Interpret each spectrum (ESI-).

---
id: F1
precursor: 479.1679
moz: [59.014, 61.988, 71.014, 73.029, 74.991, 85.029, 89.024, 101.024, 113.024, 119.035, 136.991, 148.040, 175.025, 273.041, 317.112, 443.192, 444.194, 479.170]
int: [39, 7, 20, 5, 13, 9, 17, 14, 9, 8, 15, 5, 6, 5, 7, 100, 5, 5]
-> Neutral losses: HCl to 443.192. By mass alone: 113.024 C5H5O3-, 101.024 C4H5O3-, 89.024 C3H5O3-, 85.029 C4H5O2-, 71.014 C3H3O2-, 59.014 C2H3O2-. No formula scored well. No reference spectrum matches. Collision energy 27.5.

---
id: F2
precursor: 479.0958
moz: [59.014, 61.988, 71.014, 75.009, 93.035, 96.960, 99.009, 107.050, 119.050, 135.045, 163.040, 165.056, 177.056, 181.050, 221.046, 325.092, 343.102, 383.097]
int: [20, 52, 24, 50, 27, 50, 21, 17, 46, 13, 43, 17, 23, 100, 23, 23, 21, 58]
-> By mass alone: 107.050 C7H7O-, 99.009 C4H3O3-, 75.009 C2H3O3-, 71.014 C3H3O2-, 59.014 C2H3O2-. Candidate ion formulas, none certain: C21H23N2O7S2- 0.40. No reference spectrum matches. Collision energy 27.5.

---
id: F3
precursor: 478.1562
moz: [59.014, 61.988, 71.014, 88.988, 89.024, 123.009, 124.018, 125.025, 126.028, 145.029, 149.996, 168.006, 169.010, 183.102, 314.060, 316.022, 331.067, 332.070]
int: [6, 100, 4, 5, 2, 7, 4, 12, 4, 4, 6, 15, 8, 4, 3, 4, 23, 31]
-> By mass alone: 125.025 C6H5O3-, 59.014 C2H3O2-. No formula scored well. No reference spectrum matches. Collision energy 27.5.

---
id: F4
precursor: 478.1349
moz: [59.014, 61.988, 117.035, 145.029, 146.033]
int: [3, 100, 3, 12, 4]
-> Candidate ion formulas, none certain: C22H24NO11- 0.79. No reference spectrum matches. Collision energy 27.5.

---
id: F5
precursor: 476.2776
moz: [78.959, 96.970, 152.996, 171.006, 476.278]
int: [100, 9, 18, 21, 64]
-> [M-H]- of C23H44NO7P; probably GP-NAE 18:2, CCCCCC=CCC=CCCCCCCCC(=O)NCCOP(=O)(O)OCC(O)CO or a near isomer. Collision energy 27.5.
Candidates for C23H44NO7P [M-H]-, with the chance of each: GP-NAE 18:2, CCCCCC=CCC=CCCCCCCCC(=O)NCCOP(=O)(O)OCC(O)CO 0.78 | not listed 0.22
Annotated peaks: 78.959 O3P- | 96.970 H2O4P- | 152.996 C3H6O5P- | 171.006 C3H8O6P- | 476.278 C23H43NO7P- precursor

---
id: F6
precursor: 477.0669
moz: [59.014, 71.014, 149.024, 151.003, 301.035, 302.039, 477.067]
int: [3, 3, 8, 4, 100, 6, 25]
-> [M-H]- of C21H18O13; a weak lead is O=C(O)C1OC(Oc2cc(O)c3c(=O)cc(-c4ccc(O)c(O)c4)oc3c2O)C(O)C(O)C1O or something close to it. Class: Flavonoids. Collision energy 27.5.
Annotated peaks: 149.024 C8H5O3- | 301.035 C15H9O7- loss of C6H8O6 | 477.067 C21H17O13- precursor

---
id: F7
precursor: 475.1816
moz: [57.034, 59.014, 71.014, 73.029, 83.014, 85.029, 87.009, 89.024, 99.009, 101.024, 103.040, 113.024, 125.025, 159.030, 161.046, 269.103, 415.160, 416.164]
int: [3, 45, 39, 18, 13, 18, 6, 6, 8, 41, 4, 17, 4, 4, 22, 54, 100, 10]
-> [M+CH3COO]- of C19H28O10; a weak lead is CC1OC(OCc2ccccc2)C(O)C(OC2OC(CO)C(O)C(O)C2O)C1O or something close to it. Collision energy 27.5.
Annotated peaks: 59.014 C2H3O2- | 71.014 C3H3O2- | 73.029 C3H5O2- | 83.014 C4H3O2- | 85.029 C4H5O2- | 87.009 C3H3O3- | 89.024 C3H5O3- | 99.009 C4H3O3- | 101.024 C4H5O3- | 103.040 C4H7O3- | 113.024 C5H5O3- | 125.025 C6H5O3- | 161.046 C6H9O5- | 269.103 C13H17O6- | 415.160 C19H27O10- loss of C2H4O2

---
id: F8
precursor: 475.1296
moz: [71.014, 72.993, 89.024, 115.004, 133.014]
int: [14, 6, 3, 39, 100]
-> Best ion formula, uncertain: C16H27O16-. Collision energy 27.5.
Annotated peaks: 71.014 C3H3O2- | 72.993 C2HO3- | 115.004 C4H3O4- | 133.014 C4H5O5-

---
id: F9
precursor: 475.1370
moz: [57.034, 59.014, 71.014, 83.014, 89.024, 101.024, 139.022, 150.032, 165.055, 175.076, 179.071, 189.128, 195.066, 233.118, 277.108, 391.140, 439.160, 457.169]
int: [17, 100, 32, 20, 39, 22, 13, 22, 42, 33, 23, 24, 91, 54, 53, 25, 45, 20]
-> Best ion formula, uncertain: C21H28ClO10-. Collision energy 27.5.
Annotated peaks: 57.034 C3H5O- | 59.014 C2H3O2- | 71.014 C3H3O2- | 83.014 C4H3O2- | 89.024 C3H5O3- | 101.024 C4H5O3- | 150.032 C8H6O3-• | 165.055 C9H9O3- | 175.076 C11H11O2- | 179.071 C10H11O3- | 189.128 C13H17O- | 195.066 C10H11O4- | 233.118 C14H17O3- | 277.108 C15H17O5- loss of C6H11ClO5 | 391.140 C20H23O8- loss of CH5ClO2 | 439.160 C21H27O10- loss of HCl

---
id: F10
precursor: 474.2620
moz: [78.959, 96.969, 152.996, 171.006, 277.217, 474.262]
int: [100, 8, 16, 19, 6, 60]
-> [M-H]- of C23H42NO7P; a weak lead is GP-NAE 18:3, CCC=CCC=CCC=CCCCCCCCC(=O)NCCOP(=O)(O)OCC(O)CO or something close to it. Class: Glycerophospholipids. Collision energy 27.5.
Candidates for C23H42NO7P [M-H]-, with the chance of each: GP-NAE 18:3, CCC=CCC=CCC=CCCCCCCCC(=O)NCCOP(=O)(O)OCC(O)CO 0.58 | CCC=CCC=CCC=CCCCCCCCC(=O)C(CN)OP(=O)(O)OCC(O)CO 0.06 | not listed 0.36
Annotated peaks: 78.959 O3P- | 96.969 H2O4P- | 152.996 C3H6O5P- | 171.006 C3H8O6P- | 277.217 C18H29O2- loss of C5H12NO5P | 474.262 C23H41NO7P- precursor

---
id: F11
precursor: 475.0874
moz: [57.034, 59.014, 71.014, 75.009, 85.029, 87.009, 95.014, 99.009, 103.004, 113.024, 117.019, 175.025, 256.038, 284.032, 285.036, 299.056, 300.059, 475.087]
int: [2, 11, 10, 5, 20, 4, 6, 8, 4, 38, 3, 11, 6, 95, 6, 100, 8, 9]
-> [M-H]- of C22H20O12; a weak lead is COc1ccc(-c2cc(=O)c3c(O)cc(O)cc3o2)cc1OC1OC(C(=O)O)C(O)C(O)C1O or something close to it. Class: Flavonoids. Collision energy 27.5.
Annotated peaks: 59.014 C2H3O2- | 71.014 C3H3O2- | 75.009 C2H3O3- | 85.029 C4H5O2- | 95.014 C5H3O2- | 99.009 C4H3O3- | 113.024 C5H5O3- | 175.025 C6H7O6- | 284.032 C15H8O6-• | 299.056 C16H11O6- loss of C6H8O6 | 475.087 C22H19O12- precursor

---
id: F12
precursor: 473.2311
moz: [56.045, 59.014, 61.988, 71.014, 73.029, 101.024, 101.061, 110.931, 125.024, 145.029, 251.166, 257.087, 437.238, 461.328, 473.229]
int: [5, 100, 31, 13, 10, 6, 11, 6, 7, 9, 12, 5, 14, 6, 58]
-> By mass alone: 101.061 C5H9O2-, 101.024 C4H5O3-, 73.029 C3H5O2-, 71.014 C3H3O2-, 59.014 C2H3O2-. No formula scored well. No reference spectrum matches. Collision energy 27.5.

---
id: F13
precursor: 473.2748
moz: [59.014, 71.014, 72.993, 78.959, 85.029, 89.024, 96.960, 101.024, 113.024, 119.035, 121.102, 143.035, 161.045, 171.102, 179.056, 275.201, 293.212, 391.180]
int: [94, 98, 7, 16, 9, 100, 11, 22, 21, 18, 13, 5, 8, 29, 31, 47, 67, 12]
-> Best ion formula, uncertain: C24H41O9-. Collision energy 27.5.
Annotated peaks: 59.014 C2H3O2- | 71.014 C3H3O2- | 72.993 C2HO3- | 85.029 C4H5O2- | 89.024 C3H5O3- | 101.024 C4H5O3- | 113.024 C5H5O3- | 119.035 C4H7O4- | 121.102 C9H13- | 143.035 C6H7O4- | 161.045 C6H9O5- | 171.102 C9H15O3- | 179.056 C6H11O6- | 275.201 C18H27O2- loss of C6H14O7 | 293.212 C18H29O3- loss of C6H12O6

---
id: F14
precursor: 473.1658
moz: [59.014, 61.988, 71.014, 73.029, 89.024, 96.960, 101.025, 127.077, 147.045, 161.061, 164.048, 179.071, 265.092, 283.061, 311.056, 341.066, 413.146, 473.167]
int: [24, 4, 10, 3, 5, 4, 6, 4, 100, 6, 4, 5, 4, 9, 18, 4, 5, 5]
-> C21H29O12-; most likely C19H26O10 as [M+CH3COO]-. No structure assigned. Collision energy 27.5.
Candidates, with the chance of each: O=C(C=Cc1ccccc1)OCC1OC(OCC(O)C(O)CO)C(O)C(O)C1O as [M+CH3COO]- (in silico) 0.19 | O=C(C=Cc1ccccc1)OCC1OC(OCC(O)C(O)C(O)C(O)CO)C(O)C(O)C1O as [M-H]- 0.09 | not listed 0.72
Annotated peaks: 59.014 C2H3O2- | 71.014 C3H3O2- | 89.024 C3H5O3- | 101.025 C4H5O3- | 147.045 C9H7O2- | 161.061 C10H9O2- | 179.071 C10H11O3- | 341.066 C18H13O7- loss of C3H16O5 | 413.146 C19H25O10- loss of C2H4O2 | 473.167 C21H29O12- precursor

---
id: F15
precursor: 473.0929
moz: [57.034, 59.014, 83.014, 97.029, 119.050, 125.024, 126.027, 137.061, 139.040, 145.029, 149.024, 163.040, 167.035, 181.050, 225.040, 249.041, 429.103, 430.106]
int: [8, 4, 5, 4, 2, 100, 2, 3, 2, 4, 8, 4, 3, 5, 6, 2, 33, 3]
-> Best ion formula, uncertain: C19H21O14-. Collision energy 27.5.
Annotated peaks: 57.034 C3H5O- | 59.014 C2H3O2- | 83.014 C4H3O2- | 125.024 C6H5O3- | 149.024 C8H5O3- | 181.050 C9H9O4- | 225.040 C10H9O6- | 429.103 C18H21O12- loss of CO2

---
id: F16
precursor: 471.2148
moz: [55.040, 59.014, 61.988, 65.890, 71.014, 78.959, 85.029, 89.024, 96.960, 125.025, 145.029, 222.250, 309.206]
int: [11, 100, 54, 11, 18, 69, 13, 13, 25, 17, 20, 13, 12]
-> By mass alone: 125.025 C6H5O3-, 89.024 C3H5O3-, 85.029 C4H5O2-, 71.014 C3H3O2-, 59.014 C2H3O2-. No formula scored well. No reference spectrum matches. Collision energy 27.5.

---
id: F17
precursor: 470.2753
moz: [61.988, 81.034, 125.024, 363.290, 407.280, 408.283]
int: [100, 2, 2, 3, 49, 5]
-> Candidate ion formulas, none certain: C24H40NO8- 0.83. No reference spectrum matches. Collision energy 27.5.

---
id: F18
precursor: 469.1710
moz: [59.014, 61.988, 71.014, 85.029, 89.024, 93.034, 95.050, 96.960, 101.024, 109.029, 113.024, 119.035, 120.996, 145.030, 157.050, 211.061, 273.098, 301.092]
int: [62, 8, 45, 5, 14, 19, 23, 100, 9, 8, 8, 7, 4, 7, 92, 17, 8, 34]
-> Best ion formula, uncertain: C22H29O11-. Collision energy 27.5.
Candidates for C21H28O9 [M+HCOO]-, with the chance of each: 8-Epicrepiside E, C=C1CC(O)C2C(=C)C(=O)OC2C2C(=C)C(OC3OC(CO)C(O)C(O)C3O)CC12 0.21 | not listed 0.79
Annotated peaks: 59.014 C2H3O2- | 71.014 C3H3O2- | 85.029 C4H5O2- | 89.024 C3H5O3- | 93.034 C6H5O- | 95.050 C6H7O- | 101.024 C4H5O3- | 109.029 C6H5O2- | 113.024 C5H5O3- | 119.035 C4H7O4- | 145.030 C9H5O2- | 157.050 C7H9O4- | 211.061 C10H11O5- | 273.098 C12H17O7- loss of C10H12O4 | 301.092 C13H17O8- loss of C9H12O3

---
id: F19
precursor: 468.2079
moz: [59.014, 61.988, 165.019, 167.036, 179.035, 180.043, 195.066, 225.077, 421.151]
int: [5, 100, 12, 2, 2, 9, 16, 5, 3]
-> Candidate ion formulas, none certain: C19H34NO12- 0.82. Assuming C19H34NO12-: assigned ions: 225.077 C11H13O5-, 195.066 C10H11O4-, 165.019 C8H5O4-, 59.014 C2H3O2-. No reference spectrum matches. Collision energy 27.5.

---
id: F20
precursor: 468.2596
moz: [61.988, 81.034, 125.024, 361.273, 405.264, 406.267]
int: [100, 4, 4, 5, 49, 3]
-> Best ion formula, uncertain: C24H38NO8-. Collision energy 27.5.
Annotated peaks: 125.024 C6H5O3-

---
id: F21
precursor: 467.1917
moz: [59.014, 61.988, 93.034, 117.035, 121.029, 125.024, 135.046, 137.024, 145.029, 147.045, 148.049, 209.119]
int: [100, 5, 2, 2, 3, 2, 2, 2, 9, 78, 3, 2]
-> Best ion formula, uncertain: C23H31O10-. Collision energy 27.5.
Annotated peaks: 59.014 C2H3O2- | 145.029 C9H5O2- | 147.045 C9H7O2-

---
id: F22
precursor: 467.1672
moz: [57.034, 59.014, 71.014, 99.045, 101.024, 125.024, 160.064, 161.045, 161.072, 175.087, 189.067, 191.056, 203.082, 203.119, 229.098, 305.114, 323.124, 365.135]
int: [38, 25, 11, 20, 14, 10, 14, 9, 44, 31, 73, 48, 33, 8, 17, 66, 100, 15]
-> Best ion formula, uncertain: C21H27N2O10-. Collision energy 27.5.
Annotated peaks: 57.034 C3H5O- | 59.014 C2H3O2- | 71.014 C3H3O2- | 99.045 C5H7O2- | 101.024 C4H5O3- | 125.024 C6H5O3- | 160.064 C9H8N2O-• | 161.045 C6H9O5- | 161.072 C9H9N2O- | 175.087 C10H11N2O- | 189.067 C10H9N2O2- | 191.056 C7H11O6- | 203.082 C11H11N2O2- | 203.119 C12H15N2O- | 229.098 C13H13N2O2- | 305.114 C15H17N2O5- loss of C6H10O5 | 323.124 C15H19N2O6- loss of C6H8O4 | 365.135 C17H21N2O7- loss of C4H6O3

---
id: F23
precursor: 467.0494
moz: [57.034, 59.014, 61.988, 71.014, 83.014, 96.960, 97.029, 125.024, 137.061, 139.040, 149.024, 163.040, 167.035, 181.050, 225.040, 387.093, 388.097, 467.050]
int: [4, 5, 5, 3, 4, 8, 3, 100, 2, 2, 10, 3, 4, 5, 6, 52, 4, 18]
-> Neutral losses: SO3 to 387.093. Candidate ion formulas, none certain: C16H19O14S- 0.86. The first would be C16H20O14S as [M-H]-. Assuming C16H19O14S-: assigned ions: 387.093 C16H19O11-, 225.040 C10H9O6-, 181.050 C9H9O4-, 149.024 C8H5O3-, 125.024 C6H5O3-, 96.960 HO4S-, 83.014 C4H3O2-, 59.014 C2H3O2-, 57.034 C3H5O-. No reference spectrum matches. Collision energy 27.5.

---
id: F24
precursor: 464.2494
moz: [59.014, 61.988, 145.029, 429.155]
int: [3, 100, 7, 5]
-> Candidate ion formulas, none certain: C21H38NO10- 0.85. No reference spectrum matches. Collision energy 27.5.

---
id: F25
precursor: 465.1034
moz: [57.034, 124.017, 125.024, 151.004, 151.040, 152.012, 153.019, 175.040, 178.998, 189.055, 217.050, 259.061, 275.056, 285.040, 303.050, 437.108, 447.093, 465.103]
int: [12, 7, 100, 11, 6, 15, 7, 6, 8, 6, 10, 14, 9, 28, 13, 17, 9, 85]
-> [M-H]- of C21H22O12; probably O=C1c2c(O)cc(O)cc2OC(c2ccc(O)c(OC3OC(CO)C(O)C(O)C3O)c2)C1O or a near isomer. Class: Flavonoids. Collision energy 27.5.
Annotated peaks: 57.034 C3H5O- | 125.024 C6H5O3- | 151.040 C8H7O3- | 152.012 C7H4O4-• | 153.019 C7H5O4- | 175.040 C10H7O3- | 189.055 C11H9O3- | 217.050 C12H9O4- | 259.061 C14H11O5- | 275.056 C14H11O6- loss of C7H10O6 | 285.040 C15H9O6- loss of C6H12O6 | 303.050 C15H11O7- loss of C6H10O5 | 437.108 C20H21O11- loss of CO | 447.093 C21H19O11- loss of H2O | 465.103 C21H21O12- precursor

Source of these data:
Organism listed for the study: Salix chienii
MS platform: Q Exactive
Data set: Reference metabolome of Salix chienii, several tissues, redundant spectra removed
